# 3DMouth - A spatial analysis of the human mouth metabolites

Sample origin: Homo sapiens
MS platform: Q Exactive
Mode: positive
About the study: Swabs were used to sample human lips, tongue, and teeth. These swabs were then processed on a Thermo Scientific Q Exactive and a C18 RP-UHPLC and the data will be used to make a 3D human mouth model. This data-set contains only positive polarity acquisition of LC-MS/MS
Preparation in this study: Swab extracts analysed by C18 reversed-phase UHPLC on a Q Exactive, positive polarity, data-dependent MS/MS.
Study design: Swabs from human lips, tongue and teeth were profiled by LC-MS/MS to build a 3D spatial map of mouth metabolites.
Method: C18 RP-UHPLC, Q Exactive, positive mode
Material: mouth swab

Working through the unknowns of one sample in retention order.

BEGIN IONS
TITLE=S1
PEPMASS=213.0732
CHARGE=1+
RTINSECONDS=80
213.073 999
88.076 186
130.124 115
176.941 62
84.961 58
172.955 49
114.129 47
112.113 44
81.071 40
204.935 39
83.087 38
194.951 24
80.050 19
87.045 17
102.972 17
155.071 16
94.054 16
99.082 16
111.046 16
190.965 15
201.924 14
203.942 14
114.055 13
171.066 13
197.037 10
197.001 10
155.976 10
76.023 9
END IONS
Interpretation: Best ion formula, uncertain: C8H14NaO5+. This scan alone may not settle the call.

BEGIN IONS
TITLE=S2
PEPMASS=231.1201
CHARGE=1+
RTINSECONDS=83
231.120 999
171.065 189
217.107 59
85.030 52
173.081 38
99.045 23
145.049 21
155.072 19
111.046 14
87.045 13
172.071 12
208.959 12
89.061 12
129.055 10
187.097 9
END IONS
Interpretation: Best ion formula, uncertain: C9H20NaO5+. This scan alone may not settle the call.
Possible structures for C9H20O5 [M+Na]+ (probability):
- COCCOCCOCCOCCO 0.26
- something else 0.74

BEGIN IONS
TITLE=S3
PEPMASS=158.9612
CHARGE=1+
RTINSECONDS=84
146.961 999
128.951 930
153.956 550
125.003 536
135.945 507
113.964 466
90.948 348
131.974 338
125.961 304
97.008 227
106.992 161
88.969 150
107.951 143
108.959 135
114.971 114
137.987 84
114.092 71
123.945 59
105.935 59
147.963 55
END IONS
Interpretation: Likely inorganic or metal-containing ion.

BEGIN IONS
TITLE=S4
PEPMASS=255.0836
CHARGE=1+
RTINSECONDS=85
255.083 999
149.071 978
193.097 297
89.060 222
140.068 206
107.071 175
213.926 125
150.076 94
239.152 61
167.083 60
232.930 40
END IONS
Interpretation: Best ion formula, uncertain: C10H16NaO6+. This ion alone may not settle the call. Some main peaks are unassigned, so the spectrum may be mixed.

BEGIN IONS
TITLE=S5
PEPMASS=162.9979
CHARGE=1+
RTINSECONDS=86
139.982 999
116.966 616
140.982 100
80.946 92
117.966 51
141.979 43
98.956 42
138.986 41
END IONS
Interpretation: Likely inorganic or metal-containing ion.

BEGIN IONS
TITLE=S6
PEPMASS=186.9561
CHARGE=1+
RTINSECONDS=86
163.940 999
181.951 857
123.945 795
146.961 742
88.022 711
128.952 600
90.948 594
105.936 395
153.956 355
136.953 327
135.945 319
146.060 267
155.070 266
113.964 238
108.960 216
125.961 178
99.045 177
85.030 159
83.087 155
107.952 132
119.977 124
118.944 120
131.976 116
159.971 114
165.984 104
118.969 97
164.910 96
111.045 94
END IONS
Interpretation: Likely inorganic or metal-containing ion.

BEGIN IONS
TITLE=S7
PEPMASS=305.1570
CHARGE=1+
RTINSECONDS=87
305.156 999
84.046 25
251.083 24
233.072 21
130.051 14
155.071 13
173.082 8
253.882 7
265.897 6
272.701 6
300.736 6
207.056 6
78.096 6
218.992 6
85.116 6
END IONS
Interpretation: Best ion formula, uncertain: C12H26NaO7+. This scan alone may not settle the call.

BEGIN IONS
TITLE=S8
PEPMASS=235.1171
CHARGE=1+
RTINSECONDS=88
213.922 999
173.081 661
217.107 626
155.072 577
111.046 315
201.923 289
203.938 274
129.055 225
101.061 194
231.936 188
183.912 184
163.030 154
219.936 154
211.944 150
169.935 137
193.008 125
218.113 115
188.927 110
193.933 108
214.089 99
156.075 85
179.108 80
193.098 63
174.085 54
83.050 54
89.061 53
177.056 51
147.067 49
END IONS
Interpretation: Precursor loses H2O to 217.107. Ion C10H19O6+, likely [M+H]+ of C10H18O6; structure open. Some main peaks are unassigned, so the spectrum may be mixed.

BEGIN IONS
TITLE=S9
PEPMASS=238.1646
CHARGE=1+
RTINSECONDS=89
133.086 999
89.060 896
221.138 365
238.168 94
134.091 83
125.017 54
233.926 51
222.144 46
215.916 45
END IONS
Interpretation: Precursor loses NH3 to 221.138. Tentatively 15-Crown-5, C1COCCOCCOCCOCCO1 (C10H20O5, [M+NH4]+).
Possible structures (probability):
- 15-Crown-5, C1COCCOCCOCCOCCO1 as [M+NH4]+ 0.59
- 2-[2-[2-[2-(2-aminoethoxy)ethoxy]ethoxy]ethoxy]ethanol, NCCOCCOCCOCCOCCO as [M+H]+ 0.05
- something else 0.36

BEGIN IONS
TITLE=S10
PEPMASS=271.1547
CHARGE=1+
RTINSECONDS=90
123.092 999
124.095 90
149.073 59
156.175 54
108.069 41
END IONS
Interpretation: Best ion formula, uncertain: C15H19N4O+.
Possible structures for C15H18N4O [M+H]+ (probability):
- 1,3-bis(5-amino-2-methylphenyl)urea, Cc1ccc(N)cc1NC(=O)Nc1cc(N)ccc1C 0.45
- 1,3-bis(3-amino-4-methylphenyl)urea, Cc1ccc(NC(=O)Nc2ccc(C)c(N)c2)cc1N 0.05
- 1,3-bis(3-amino-2-methylphenyl)urea, Cc1c(N)cccc1NC(=O)Nc1cccc(N)c1C 0.03
- something else 0.47

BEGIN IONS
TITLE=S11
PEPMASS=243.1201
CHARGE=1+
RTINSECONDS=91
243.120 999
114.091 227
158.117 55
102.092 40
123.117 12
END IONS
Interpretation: Composition C10H20NaO5+; not identified further. This ion alone may not settle the call.

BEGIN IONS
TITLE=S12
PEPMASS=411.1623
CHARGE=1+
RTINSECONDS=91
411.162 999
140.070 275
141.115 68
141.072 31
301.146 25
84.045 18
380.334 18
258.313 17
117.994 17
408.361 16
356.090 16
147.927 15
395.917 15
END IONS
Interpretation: Composition C18H28NaO9+; not identified further. This ion alone may not settle the call.

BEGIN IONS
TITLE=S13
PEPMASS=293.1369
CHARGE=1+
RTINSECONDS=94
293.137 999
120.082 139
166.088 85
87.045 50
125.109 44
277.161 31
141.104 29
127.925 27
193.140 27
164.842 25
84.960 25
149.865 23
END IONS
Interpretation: Best ion formula, uncertain: C12H17N6O3+. This ion alone may not settle the call.

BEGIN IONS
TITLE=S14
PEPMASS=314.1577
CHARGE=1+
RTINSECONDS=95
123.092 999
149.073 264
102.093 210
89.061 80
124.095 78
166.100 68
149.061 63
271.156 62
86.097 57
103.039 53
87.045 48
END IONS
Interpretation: Best ion formula, uncertain: C16H20N5O2+. This ion alone may not settle the call.

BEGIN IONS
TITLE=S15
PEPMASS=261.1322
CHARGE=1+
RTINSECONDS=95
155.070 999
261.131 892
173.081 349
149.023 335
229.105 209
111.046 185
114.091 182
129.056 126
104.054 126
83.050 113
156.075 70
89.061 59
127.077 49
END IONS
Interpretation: Likely magnesium adduct ion: MgC12H19N3O2+.

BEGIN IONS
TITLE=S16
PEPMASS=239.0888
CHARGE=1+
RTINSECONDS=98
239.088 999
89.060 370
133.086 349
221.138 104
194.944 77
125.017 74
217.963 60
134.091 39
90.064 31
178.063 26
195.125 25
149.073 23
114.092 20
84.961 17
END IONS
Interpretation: Tentatively Lactone G (AA-DEG), O=C1CCCCC(=O)OCCOCCO1 (C10H16O5, [M+Na]+). This ion alone may not settle the call.

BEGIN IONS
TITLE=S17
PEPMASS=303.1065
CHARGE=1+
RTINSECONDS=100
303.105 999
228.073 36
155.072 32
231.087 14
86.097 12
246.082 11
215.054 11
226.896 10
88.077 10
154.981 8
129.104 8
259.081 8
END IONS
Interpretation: Precursor loses C2H5NO2 to 228.073. Fragments with one fitting formula: 88.077 C4H10NO+, 86.097 C5H12N+. Formula: undetermined. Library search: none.

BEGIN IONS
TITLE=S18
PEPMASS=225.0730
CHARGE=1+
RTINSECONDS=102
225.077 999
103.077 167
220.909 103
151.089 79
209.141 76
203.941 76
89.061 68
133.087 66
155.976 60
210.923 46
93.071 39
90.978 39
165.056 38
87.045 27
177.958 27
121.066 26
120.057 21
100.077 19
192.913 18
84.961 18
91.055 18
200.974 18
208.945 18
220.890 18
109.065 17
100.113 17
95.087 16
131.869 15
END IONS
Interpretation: Composition C9H14NaO5+; not identified further. This ion alone may not settle the call.

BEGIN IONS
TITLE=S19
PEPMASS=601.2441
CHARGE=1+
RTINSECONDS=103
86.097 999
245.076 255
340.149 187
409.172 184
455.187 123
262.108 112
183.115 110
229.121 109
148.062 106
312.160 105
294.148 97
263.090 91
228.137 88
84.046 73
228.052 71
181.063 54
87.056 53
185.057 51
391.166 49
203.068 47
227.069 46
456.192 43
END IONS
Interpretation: Precursor loses C6H10O4 to 455.187. Ion C24H37N6O12+, likely [M+H]+ of C24H36N6O12; structure open.
Possible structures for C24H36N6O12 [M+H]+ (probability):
- CC(C)CC(NC(=O)C(CC(=O)O)NC(=O)C1CCC(=O)N1)C(=O)NC(CC(N)=O)C(=O)NC(CCC(=O)O)C(=O)O (in silico) 0.16
- something else 0.84
